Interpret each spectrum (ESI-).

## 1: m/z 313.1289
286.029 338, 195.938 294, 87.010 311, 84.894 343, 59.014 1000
Best ion formula, uncertain: C15H21O7-. The spectrum may be mixed. Retention 27.3 min. Collision energy 30.
Assigned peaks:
m/z 59.014 C2H3O2-
m/z 87.010 C3H3O3-

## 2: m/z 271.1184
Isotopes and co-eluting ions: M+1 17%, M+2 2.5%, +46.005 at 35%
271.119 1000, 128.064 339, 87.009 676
The ion is C13H19O6-. This scan alone may not settle the call. Retention 27.3 min. Collision energy 30.
Assigned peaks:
m/z 87.009 C3H3O3-
m/z 128.064 C10H8-•
m/z 271.119 C13H19O6- (precursor)

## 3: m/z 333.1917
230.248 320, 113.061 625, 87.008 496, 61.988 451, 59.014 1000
Best ion formula, uncertain: C16H29O7-. This scan alone may not settle the call. The spectrum may be mixed. Retention 27.3 min. Collision energy 30.
Assigned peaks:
m/z 59.014 C2H3O2-
m/z 87.008 C3H3O3-
m/z 113.061 C6H9O2-

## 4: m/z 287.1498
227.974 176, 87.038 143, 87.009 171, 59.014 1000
Best ion formula, uncertain: C14H23O6-. The spectrum may be mixed. Retention 27.3 min. Collision energy 30.
Assigned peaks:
m/z 59.014 C2H3O2-
m/z 87.009 C3H3O3-

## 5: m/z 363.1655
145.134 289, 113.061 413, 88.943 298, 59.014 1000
Best ion formula, uncertain: C16H27O9-. The spectrum may be mixed. Retention 27.3 min. Collision energy 30.
Assigned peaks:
m/z 59.014 C2H3O2-
m/z 113.061 C6H9O2-

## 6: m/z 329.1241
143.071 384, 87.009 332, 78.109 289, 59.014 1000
Best ion formula, uncertain: C15H21O8-. This scan alone may not settle the call. The spectrum may be mixed. Retention 27.3 min. Collision energy 30.
Assigned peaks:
m/z 59.014 C2H3O2-
m/z 87.009 C3H3O3-
m/z 143.071 C7H11O3-

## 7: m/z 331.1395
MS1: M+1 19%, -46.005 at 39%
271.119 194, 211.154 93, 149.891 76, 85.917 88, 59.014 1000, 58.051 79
Best ion formula, uncertain: C15H23O8-. Retention 27.3 min. Collision energy 30.
Assigned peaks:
m/z 59.014 C2H3O2-
m/z 271.119 C13H19O6- loss of C2H4O2

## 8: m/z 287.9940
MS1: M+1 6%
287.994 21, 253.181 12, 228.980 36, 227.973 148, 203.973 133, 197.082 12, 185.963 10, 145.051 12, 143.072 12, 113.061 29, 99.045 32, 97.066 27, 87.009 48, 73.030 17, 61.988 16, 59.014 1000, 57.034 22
Mass differences fit C2H4O2 to 227.973. Ranked ion formulas (unconfirmed): C8H8N3O5P2- (79% of fragment height); C6H11NO8PS- (86% of fragment height). Top candidate: [M-H]- of C8H9N3O5P2. If C8H8N3O5P2-: fragment formulas: 227.973 C6H4N3O3P2-, 203.973 C4H4N3O3P2-, 59.014 C2H3O2-. Retention 27.3 min. Collision energy 30.

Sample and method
Sample origin: Caenorhabditis elegans
Instrument: Thermo Orbitrap ID-X Tribrid
Preparation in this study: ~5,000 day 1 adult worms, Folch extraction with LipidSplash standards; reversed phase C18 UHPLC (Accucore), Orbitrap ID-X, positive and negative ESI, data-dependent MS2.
Run details: method: negative mode lipidomics, C18; medium: NGM plates with OP50, 51 mM NaCl; time: day 1 adult; material: whole worms (day 1 adults); genotype: osm-8(dr170) ptr-23(dr180) double mutant
Project: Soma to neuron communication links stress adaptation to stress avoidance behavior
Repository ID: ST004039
